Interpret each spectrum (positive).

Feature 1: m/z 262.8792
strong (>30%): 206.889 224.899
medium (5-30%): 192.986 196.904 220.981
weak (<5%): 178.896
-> Reads as inorganic or metal-containing ion. Confidence 0.80. RT 1.5 min.

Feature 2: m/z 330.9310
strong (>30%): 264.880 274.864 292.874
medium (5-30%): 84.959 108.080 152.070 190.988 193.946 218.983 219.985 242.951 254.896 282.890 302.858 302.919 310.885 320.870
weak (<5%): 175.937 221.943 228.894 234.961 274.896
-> Reads as inorganic or metal-containing ion. Confidence 0.80. RT 1.5 min.

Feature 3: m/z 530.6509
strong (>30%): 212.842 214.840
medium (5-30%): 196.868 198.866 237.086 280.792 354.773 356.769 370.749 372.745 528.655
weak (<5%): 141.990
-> Reads as inorganic or metal-containing ion. Confidence 0.65. RT 1.6 min.

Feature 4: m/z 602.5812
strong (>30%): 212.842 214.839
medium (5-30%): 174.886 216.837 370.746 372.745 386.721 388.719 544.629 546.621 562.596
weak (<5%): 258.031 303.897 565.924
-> Reads as inorganic or metal-containing ion. Confidence 0.80. RT 1.6 min.

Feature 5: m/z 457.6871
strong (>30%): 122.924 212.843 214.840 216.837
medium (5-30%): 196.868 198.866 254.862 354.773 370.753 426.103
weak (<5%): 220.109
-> Reads as inorganic or metal-containing ion. Confidence 0.80. RT 1.6 min.

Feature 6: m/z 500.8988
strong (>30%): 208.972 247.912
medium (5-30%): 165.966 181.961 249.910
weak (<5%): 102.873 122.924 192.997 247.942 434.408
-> Reads as inorganic or metal-containing ion. Confidence 0.65. RT 1.7 min.

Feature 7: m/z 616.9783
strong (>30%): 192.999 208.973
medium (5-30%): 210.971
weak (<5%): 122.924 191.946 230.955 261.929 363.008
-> Reads as inorganic or metal-containing ion. Confidence 0.80. RT 1.7 min.

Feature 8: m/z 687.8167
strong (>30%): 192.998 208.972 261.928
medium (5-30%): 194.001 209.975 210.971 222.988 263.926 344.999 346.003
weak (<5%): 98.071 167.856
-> Reads as inorganic or metal-containing ion. Confidence 0.80. RT 1.7 min.

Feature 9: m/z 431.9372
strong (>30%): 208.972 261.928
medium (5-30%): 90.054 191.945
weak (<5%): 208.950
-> Reads as inorganic or metal-containing ion. Confidence 0.80. RT 1.7 min.

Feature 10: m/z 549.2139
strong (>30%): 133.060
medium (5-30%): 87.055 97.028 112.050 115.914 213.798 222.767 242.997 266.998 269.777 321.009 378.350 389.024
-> Small ions: 112.050 C4H6N3O+, 97.028 C5H5O2+, 87.055 C3H7N2O+. RT 1.7 min.

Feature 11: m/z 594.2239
strong (>30%): 85.028 [C4H5O2+] 90.055 127.038 [C6H7O3+] 145.049 [C6H9O4+] 303.085 [C16H15O6+] 400.931 463.487 510.930
-> Ion formula probably C21H40NO18+. Confidence 0.57. RT 1.7 min.

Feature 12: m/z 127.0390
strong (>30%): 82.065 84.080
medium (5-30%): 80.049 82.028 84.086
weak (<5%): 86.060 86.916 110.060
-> Small ions: 82.028 C4H4NO+. RT 1.8 min.

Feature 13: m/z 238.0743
strong (>30%): 99.044 [C5H7O2+] 160.060 [C6H10NO4+]
medium (5-30%): 85.028 [C4H5O2+] 86.060 [C4H8NO+] 86.989 [C3H3OS+] 87.044 [C4H7O2+] 90.055 [C3H8NO2+] 96.044 [C5H6NO+] 100.039 [C4H6NO2+] 112.039 [C5H6NO2+] 138.055 [C7H8NO2+] 142.050 [C6H8NO3+] 150.055 [C8H8NO2+] 156.048 [C7H10NOS+] 174.058 [C7H12NO2S+] 202.071 220.082
weak (<5%): 103.021 [C4H7OS+] 103.038 [C4H7O3+] 114.055 [C5H8NO2+] 146.063 [C6H12NOS+] 157.032 [C7H9O2S+]
-> Ion formula probably C8H16NO5S+. Confidence 0.63. RT 1.9 min.

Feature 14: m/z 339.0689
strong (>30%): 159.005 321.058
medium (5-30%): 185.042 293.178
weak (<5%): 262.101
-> C13H16NaO9+; most likely C13H16O9 as [M+Na]+. No structure assigned. RT 2.9 min.

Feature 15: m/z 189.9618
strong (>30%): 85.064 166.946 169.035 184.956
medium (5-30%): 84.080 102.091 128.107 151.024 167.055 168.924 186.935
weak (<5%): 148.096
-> Not annotated. RT 3.1 min.

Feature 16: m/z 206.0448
strong (>30%): 178.050 [C9H8NO3+]
medium (5-30%): 132.044 [C8H6NO+]
weak (<5%): 92.926 191.143
-> Tentatively xanthurenic acid, O=C(O)c1cc(O)c2cccc(O)c2n1 or a related isomer (C10H7NO4, [M+H]+). Confidence 0.52. RT 5.4 min.
Structure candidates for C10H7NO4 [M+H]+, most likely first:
xanthurenic acid, O=C(O)c1cc(O)c2cccc(O)c2n1, p=0.48
6-hydroxykynurenic acid, O=C(O)c1cc(=O)c2cc(O)ccc2[nH]1, p=0.08
not listed, p=0.44

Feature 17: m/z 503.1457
strong (>30%): 261.126 [C11H21N2O3S+] 405.169
medium (5-30%): 142.087 [C7H12NO2+] 159.059 [C6H11N2OS+] 179.034 [C9H7O4+] 184.097 [C9H14NO3+] 191.034 [C10H7O4+] 195.837 198.213 243.117 303.135 [C14H24O5P+] 343.169 [C14H32O5PS+]
-> C17H32N2O11PS+; most likely C17H31N2O11PS as [M+H]+. No structure assigned. Likely class: Carboxylic acids and derivatives. Confidence 0.80. RT 5.6 min.

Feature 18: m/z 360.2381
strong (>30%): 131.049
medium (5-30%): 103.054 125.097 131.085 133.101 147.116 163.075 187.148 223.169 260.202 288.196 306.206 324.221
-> Mass differences fit 3 H2O to 306.206. Small ions: 147.116 C11H15+, 133.101 C10H13+, 131.085 C10H11+, 103.054 C8H7+. RT 6.0 min.

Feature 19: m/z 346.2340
strong (>30%): 86.096 [C5H12N+]
medium (5-30%): 130.139 132.027 199.180 [C11H23N2O+]
-> C16H32N3O5+; most likely C16H31N3O5 as [M+H]+. No structure assigned. Likely class: Polypeptides. This scan alone may not settle the call. Confidence 0.91. RT 6.1 min.

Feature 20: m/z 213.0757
strong (>30%): 121.028 [C7H5O2+]
medium (5-30%): 167.034 209.142
weak (<5%): 127.988
-> C10H13O5+; most likely C10H12O5 as [M+H]+. No structure assigned. Confidence 0.84. RT 6.3 min.
Structure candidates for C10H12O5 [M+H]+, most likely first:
2,3-dihydroxypropyl 2-hydroxybenzoate, O=C(OCC(O)CO)c1ccccc1O, p=0.28
2,3-dihydroxypropyl 4-hydroxybenzoate, O=C(OCC(O)CO)c1ccc(O)cc1, p=0.08
not listed, p=0.64

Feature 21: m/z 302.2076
strong (>30%): 86.096 [C5H12N+]
medium (5-30%): 109.104
weak (<5%): 148.041 241.847
-> C14H28N3O4+; most likely C14H27N3O4 as [M+H]+. No structure assigned. Confidence 0.73. RT 6.4 min.
Structure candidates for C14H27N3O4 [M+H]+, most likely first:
CC(C)CC(N)C(=O)NCC(=O)NC(CC(C)C)C(=O)O, p=0.14
Ile-Gly-Ile, CCC(C)C(N)C(=O)NCC(=O)NC(C(=O)O)C(C)CC, p=0.05
Leu-Ile-Gly, CCC(C)C(NC(=O)C(N)CC(C)C)C(=O)NCC(=O)O, p=0.03
not listed, p=0.78

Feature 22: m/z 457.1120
strong (>30%): 243.087 [C12H11N4O2+] 341.124 [C15H22N2O5P+] 359.134 [C17H19N4O5+]
medium (5-30%): 117.054 [C5H9O3+] 216.076 [C11H10N3O2+] 218.091 [C11H12N3O2+] 222.211 228.860 244.070 285.098 297.097 [C15H13N4O3+] 323.112 362.019 377.145 [C17H21N4O6+] 396.095 [C16H19N3O7P+] 397.079 [C16H18N2O8P+] 414.106 [C16H21N3O8P+] 421.091 439.101
weak (<5%): 93.963 99.044 [C5H7O2+] 138.053
-> [M+H]+ of C17H21N4O9P, probably flavin mononucleotide, Cc1cc2nc3c(O)nc(=O)nc-3n(CC(O)C(O)C(O)COP(=O)(O)O)c2cc1C. Likely class: Pteridines and derivatives. Confidence 0.82. RT 6.8 min.
Structure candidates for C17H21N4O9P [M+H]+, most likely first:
flavin mononucleotide, Cc1cc2nc3c(O)nc(=O)nc-3n(CC(O)C(O)C(O)COP(=O)(O)O)c2cc1C, p=0.82
Cc1cc2nc3c(=O)[nH]c(=O)nc-3n(CC(O)C(OP(=O)(O)O)C(O)CO)c2cc1C, p=0.03
not listed, p=0.15

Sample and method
MS platform: Orbitrap Fusion
Preparation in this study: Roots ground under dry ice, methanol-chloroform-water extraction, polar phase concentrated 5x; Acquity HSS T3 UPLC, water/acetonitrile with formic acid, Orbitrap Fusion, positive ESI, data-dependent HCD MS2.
Run details: run type: pooled QC; method: HSS T3 reversed-phase LC, positive ESI, Orbitrap Fusion
Title: Sorghum Root Metabolomics
